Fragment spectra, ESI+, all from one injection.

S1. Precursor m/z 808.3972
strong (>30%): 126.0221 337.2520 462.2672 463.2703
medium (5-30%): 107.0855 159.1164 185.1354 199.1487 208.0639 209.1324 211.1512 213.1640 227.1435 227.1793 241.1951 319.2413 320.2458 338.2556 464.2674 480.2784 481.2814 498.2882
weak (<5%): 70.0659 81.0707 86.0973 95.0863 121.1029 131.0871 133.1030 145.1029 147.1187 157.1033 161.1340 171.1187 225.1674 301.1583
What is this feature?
Fragments with one fitting formula: 159.1164 C12H15+, 107.0855 C8H11+. No formula scored well. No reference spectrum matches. RT = 3.4 min

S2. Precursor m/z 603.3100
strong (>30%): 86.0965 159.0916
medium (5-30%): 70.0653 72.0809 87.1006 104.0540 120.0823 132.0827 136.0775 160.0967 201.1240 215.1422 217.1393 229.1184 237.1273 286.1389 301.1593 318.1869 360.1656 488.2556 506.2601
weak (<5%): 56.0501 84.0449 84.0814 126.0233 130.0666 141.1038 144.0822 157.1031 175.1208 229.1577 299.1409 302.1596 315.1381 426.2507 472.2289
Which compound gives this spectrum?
Likely formula C29H42N6O8 ([M+H]+, ion C29H43N6O8+). (p = 0.83). RT = 3.2 min.
Assigned peaks: 506.2601 = C24H36N5O7+ | 318.1869 = C22H24NO+ | 286.1389 = C12H20N3O5+ | 237.1273 = C17H17O+ | 217.1393 = C7H17N6O2+ | 215.1422 = C15H19O+ | 201.1240 = C9H17N2O3+ | 159.0916 = C10H11N2+ | 86.0965 = C5H12N+ | 72.0809 = C4H10N+ | 70.0653 = C4H8N+

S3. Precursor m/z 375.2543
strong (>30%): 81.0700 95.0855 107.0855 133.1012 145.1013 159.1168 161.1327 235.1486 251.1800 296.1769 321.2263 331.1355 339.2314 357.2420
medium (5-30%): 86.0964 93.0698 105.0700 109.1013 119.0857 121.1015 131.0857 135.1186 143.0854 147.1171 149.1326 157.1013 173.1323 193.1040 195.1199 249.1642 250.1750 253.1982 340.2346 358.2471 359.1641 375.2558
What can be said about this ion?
Fragments with one fitting formula: 173.1323 C13H17+, 161.1327 C12H17+, 159.1168 C12H15+, 157.1013 C12H13+, 149.1326 C11H17+, 147.1171 C11H15+, 145.1013 C11H13+, 143.0854 C11H11+, 133.1012 C10H13+, 131.0857 C10H11+, 121.1015 C9H13+, 119.0857 C9H11+, 109.1013 C8H13+, 107.0855 C8H11+, 105.0700 C8H9+, 95.0855 C7H11+, 93.0698 C7H9+, 86.0964 C5H12N+, 81.0700 C6H9+. Possible markers: 86.0964 (leucine or isoleucine immonium). No formula scored well. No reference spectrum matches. RT = 3.3 min

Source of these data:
Organism or sample type: Mus musculus
MS platform: Q Exactive
Health: healthy
Medium: high-fat diet
Genotype: Ldlr knockout
Time: age 15.5 weeks
Method: RPLC positive mode Q Exactive
Treatment: air (control)
Material: feces
Dataset: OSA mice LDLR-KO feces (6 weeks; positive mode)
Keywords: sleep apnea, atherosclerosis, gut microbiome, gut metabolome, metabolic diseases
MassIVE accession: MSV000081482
